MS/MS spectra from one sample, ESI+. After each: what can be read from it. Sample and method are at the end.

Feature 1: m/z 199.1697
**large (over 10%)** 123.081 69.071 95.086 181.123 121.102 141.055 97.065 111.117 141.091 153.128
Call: Mass differences fit C2H6O to 153.128. Ion C12H23O2+, likely [M+H]+ of C12H22O2; structure open. Retention time: 751 s.

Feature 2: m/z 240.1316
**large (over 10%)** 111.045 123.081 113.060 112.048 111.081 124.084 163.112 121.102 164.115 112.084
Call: Ion formula C13H19O4+; adduct and structure open. The selected precursor is its M+1 isotope peak. Retention time: 750 s.

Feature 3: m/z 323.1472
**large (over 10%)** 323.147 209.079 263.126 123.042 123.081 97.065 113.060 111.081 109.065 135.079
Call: Mass differences fit C2H4O2 to 263.126. Tentative composition C15H24NaO6+. Retention time: 749 s.

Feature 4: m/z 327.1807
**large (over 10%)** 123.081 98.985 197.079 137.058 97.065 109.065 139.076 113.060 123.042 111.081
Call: Tentative composition C17H27O6+. This ion alone may not settle the call. Retention time: 751 s.

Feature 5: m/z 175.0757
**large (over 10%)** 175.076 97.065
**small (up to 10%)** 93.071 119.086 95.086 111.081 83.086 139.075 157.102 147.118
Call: Ion formula C11H11O2+; adduct and structure open. Retention time: 774 s.

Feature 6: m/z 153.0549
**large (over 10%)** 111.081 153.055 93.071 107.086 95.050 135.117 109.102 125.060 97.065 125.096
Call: Mass differences fit CO to 125.060. Main product ions: 125.060 C7H9O2+, 97.065 C6H9O+, 95.050 C6H7O+. Ion formula C8H9O3+; adduct and structure open. Retention time: 772 s.

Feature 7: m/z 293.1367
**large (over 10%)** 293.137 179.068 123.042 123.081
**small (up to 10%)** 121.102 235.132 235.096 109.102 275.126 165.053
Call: Tentative composition C14H22NaO5+. Retention time: 774 s.

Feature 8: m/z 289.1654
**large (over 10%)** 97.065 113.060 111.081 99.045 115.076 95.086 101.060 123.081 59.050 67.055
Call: Main product ions: 113.060 C6H9O2+, 111.081 C7H11O+, 99.045 C5H7O2+, 97.065 C6H9O+. Ion C14H25O6+, likely [M+H]+ of C14H24O6; structure open. Retention time: 773 s.

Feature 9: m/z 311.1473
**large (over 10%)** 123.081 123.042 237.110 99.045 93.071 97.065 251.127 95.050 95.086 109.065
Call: Mass differences fit C2H4O2 to 251.127. Fragments: 251.127 C12H20NaO4+, 237.110 C11H18NaO4+, 123.042 C5H8NaO2+, 99.045 C5H7O2+, 97.065 C6H9O+, 93.071 C7H9+. Tentative composition C14H24NaO6+. Retention time: 771 s.

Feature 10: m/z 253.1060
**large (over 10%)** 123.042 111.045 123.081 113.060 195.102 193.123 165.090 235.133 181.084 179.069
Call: Tentative composition C11H18NaO5+. This ion alone may not settle the call. Retention time: 774 s.

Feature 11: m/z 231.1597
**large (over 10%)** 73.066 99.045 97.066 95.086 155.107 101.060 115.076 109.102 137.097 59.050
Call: Fragment formulas: 99.045 C5H7O2+, 97.066 C6H9O+, 95.086 C7H11+, 73.066 C4H9O+. Ion C12H23O4+, likely [M+H]+ of C12H22O4; structure open. Retention time: 768 s.

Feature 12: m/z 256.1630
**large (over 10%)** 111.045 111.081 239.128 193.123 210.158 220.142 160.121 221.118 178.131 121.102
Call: Mass differences fit 2 H2O to 220.142, CH2O2 to 210.158. Ion C14H23O4+, likely [M+H]+ of C14H22O4; structure open. The selected precursor is its M+1 isotope peak. Retention time: 753 s.

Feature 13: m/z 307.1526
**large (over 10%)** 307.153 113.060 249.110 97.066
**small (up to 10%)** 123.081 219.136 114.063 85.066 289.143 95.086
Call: Mass differences fit H2O to 289.143. Ion C15H24NaO5+, likely [M+Na]+ of C15H24O5; structure open. Retention time: 756 s.

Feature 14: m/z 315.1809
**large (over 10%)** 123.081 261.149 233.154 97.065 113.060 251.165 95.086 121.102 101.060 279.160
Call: Mass differences fit 2 H2O to 279.160, 3 H2O to 261.149, CH2O2 + H2O to 251.165. Peaks explained: 261.149 C16H21O3+, 251.165 C15H23O3+, 233.154 C15H21O2+, 113.060 C6H9O2+, 97.065 C6H9O+, 95.086 C7H11+. Tentative composition C16H27O6+. Retention time: 758 s.

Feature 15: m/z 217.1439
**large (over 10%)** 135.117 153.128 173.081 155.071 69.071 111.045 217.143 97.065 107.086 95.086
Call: Mass differences fit CH2O2 + H2O to 153.128. Tentatively Undecanedioic acid, O=C(O)CCCCCCCCCC(=O)O (C11H20O4, [M+H]+). Retention time: 769 s.
Ranked candidates for C11H20O4 [M+H]+: Undecanedioic acid, O=C(O)CCCCCCCCCC(=O)O, p=0.65 | other, p=0.35

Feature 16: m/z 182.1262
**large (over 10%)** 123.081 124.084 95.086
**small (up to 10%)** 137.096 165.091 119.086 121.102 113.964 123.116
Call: Ion C11H17O2+, likely [M+H]+ of C11H16O2; structure open. The selected precursor is its M+1 isotope peak. Retention time: 773 s.

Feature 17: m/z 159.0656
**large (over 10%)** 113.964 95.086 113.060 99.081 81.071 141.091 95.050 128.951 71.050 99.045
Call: Mass differences fit CH2O2 to 113.060, C2H4O2 to 99.045, CH2O2 + H2O to 95.050. Ion C7H11O4+, likely [M+H]+ of C7H10O4; structure open. Retention time: 755 s.

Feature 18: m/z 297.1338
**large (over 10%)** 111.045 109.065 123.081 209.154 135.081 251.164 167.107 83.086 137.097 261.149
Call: Mass differences fit C6H10O5 to 135.081. Peaks explained: 209.154 C13H21O2+, 167.107 C10H15O2+, 135.081 C9H11O+, 111.045 C6H7O2+, 109.065 C7H9O+, 83.086 C6H11+. Tentative composition C15H21O6+. Retention time: 774 s.

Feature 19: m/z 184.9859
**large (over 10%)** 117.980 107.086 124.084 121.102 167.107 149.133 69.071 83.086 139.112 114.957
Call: No annotation. Retention time: 774 s.

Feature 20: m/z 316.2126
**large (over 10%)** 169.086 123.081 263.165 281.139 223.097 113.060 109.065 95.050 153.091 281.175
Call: Ion C16H30NO5+, likely [M+NH4]+ of C16H26O5; structure open. Retention time: 767 s.

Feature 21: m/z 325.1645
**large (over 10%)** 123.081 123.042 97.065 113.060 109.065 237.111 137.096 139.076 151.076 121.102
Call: Tentative composition C15H26NaO6+. This ion alone may not settle the call. Retention time: 765 s.

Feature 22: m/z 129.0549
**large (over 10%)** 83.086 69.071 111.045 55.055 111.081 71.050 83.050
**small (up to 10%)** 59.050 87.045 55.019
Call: Mass differences fit H2O to 111.045, CH2O2 to 83.050, C2H2O3 to 55.055. Ion C6H9O3+, likely [M+H]+ of C6H8O3; structure open. Retention time: 771 s.

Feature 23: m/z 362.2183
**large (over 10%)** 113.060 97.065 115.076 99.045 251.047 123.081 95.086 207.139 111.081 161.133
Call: Tentative composition C17H32NO7+. Retention time: 758 s.
Ranked candidates for C17H28O7 [M+NH4]+: Monic acid A, CC(=CC(=O)O)CC1OCC(CC2OC2C(C)C(C)O)C(O)C1O, p=0.29 | CC(=CC(=O)O)C(O)C1OCC(CC=CC(C)C(C)O)C(O)C1O, p=0.11 | C=C(C)C(O)(C1COC(C)(C)O1)C(OC(C)=O)C1COC(C)(C)O1, p=0.04 | other, p=0.56

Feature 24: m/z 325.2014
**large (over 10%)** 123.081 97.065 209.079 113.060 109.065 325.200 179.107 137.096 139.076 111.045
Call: Tentative composition C18H29O5+. Retention time: 750 s.

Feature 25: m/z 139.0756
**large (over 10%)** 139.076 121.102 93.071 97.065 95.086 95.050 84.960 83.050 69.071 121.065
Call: Mass differences fit H2O to 121.065, C2H2O to 97.065, CO2 to 95.086, CH2O2 to 93.071. Ion C8H11O2+, likely [M+H]+ of C8H10O2; structure open. Retention time: 768 s.

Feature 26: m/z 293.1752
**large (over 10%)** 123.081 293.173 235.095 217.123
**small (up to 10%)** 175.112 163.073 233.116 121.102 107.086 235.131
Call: Tentative composition C17H25O4+. Retention time: 757 s.

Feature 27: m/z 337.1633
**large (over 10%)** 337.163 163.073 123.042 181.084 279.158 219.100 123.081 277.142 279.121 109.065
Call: Mass differences fit C2H4O2 to 277.142. Main product ions: 163.073 C8H12NaO2+, 123.042 C5H8NaO2+. Ion C16H26NaO6+, likely [M+Na]+ of C16H26O6; structure open. Retention time: 749 s.

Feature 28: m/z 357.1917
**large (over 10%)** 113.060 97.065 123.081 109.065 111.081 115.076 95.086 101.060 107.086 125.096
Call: Tentative composition C18H29O7+. This ion alone may not settle the call. Retention time: 760 s.

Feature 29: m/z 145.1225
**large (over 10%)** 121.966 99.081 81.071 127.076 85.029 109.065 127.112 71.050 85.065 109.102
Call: Mass differences fit H2O to 127.112, 2 H2O to 109.102, C2H6O to 99.081. Fragments: 99.081 C6H11O+, 81.071 C6H9+. Ion C8H17O2+, likely [M+H]+ of C8H16O2; structure open. Retention time: 762 s.

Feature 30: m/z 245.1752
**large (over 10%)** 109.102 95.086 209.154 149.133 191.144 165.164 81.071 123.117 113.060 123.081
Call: Mass differences fit 2 H2O to 209.154, 3 H2O to 191.144. Fragment formulas: 209.154 C13H21O2+, 149.133 C11H17+, 109.102 C8H13+, 95.086 C7H11+. Ion C13H25O4+, likely [M+H]+ of C13H24O4; structure open. Retention time: 748 s.

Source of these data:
Source given for the study: C57BL/6
Acquired on: Q-Exactive
Study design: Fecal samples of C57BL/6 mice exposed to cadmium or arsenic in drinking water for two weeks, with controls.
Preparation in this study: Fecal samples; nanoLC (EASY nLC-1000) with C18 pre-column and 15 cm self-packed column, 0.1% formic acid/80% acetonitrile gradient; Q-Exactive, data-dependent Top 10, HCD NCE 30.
Method: nanoLC Q-Exactive positive DDA
Data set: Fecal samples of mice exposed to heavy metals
